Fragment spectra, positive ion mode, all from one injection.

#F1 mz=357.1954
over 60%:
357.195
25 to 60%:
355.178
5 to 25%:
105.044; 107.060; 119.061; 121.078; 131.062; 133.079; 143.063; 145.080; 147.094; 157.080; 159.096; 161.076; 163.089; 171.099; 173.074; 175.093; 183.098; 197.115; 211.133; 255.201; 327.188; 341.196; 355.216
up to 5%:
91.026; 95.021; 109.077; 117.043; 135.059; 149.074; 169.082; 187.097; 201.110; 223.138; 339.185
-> Precursor loses H2O to 339.185. By mass alone: 109.077 C6H9N2+, 107.060 C6H7N2+. tR 4.0 min.

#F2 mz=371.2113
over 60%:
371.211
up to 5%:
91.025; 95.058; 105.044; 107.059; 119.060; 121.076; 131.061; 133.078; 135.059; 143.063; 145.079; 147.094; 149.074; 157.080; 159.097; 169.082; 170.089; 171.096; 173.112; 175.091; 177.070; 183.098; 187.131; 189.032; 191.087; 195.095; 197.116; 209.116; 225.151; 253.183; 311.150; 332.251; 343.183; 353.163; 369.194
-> By mass alone: 119.060 C7H7N2+, 105.044 C6H5N2+. tR 4.0 min.

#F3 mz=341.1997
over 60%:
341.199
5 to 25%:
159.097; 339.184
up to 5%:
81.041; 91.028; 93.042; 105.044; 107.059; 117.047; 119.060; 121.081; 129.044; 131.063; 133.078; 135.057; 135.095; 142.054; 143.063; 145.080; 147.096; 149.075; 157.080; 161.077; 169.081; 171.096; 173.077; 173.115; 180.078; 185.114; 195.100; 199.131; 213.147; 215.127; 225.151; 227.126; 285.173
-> By mass alone: 129.044 C8H5N2+, 119.060 C7H7N2+. tR 4.0 min.

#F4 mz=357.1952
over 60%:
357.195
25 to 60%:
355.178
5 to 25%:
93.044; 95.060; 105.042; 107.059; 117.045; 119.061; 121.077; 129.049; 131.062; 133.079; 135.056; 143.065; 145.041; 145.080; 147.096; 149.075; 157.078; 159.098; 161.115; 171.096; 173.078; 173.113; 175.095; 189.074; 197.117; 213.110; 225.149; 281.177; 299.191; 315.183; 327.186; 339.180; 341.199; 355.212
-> Precursor loses C2H2O to 315.183. By mass alone: 119.061 C7H7N2+, 117.045 C7H5N2+, 95.060 C5H7N2+. tR 4.0 min.

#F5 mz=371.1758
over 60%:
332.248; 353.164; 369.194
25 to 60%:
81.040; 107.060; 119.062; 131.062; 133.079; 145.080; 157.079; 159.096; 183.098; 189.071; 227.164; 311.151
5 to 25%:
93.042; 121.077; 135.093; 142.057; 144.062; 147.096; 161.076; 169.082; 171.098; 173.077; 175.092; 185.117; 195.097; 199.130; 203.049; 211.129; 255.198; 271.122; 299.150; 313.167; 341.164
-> Precursor loses H2O to 353.164, CH2O to 341.164. tR 4.0 min.

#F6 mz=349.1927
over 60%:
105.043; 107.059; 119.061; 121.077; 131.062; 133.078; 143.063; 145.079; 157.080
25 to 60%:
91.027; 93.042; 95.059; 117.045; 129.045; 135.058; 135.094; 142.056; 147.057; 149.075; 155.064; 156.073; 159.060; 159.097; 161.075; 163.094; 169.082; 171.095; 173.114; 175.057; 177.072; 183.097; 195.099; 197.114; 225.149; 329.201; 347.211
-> By mass alone: 129.045 C8H5N2+, 119.061 C7H7N2+, 117.045 C7H5N2+. tR 4.0 min.

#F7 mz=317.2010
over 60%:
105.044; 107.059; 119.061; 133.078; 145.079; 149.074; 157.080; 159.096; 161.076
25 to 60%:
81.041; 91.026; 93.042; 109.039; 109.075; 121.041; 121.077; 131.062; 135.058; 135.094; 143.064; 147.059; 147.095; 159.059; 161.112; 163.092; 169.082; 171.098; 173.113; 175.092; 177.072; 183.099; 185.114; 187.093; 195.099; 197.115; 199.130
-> By mass alone: 119.061 C7H7N2+, 109.075 C6H9N2+. tR 4.0 min.

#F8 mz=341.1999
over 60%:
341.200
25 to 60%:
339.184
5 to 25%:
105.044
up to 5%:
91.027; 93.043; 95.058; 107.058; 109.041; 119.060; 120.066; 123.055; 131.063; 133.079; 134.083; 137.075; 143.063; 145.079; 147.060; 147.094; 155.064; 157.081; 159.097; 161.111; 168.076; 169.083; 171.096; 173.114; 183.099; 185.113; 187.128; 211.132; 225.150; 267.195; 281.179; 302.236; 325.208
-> By mass alone: 168.076 C7H10N3O2+, 123.055 C6H7N2O+. tR 4.1 min.

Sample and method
Sample origin: Sarcophyton glaucum
Instrument: maXis
Study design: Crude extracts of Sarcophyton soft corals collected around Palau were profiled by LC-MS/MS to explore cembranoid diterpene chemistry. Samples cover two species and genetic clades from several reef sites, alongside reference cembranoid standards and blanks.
Strain: S. glaucum clade D
Method: C18 reverse phase, ESI positive, maXis
Extract: dichloromethane-methanol (1:1)
Latitude and longitude as deposited: 7.26 N, 134.52 E
Material: soft coral crude extract
Setting: Short Drop-Off, outer slope
Dataset: Sarcophyton coral samples from Palau
Tags: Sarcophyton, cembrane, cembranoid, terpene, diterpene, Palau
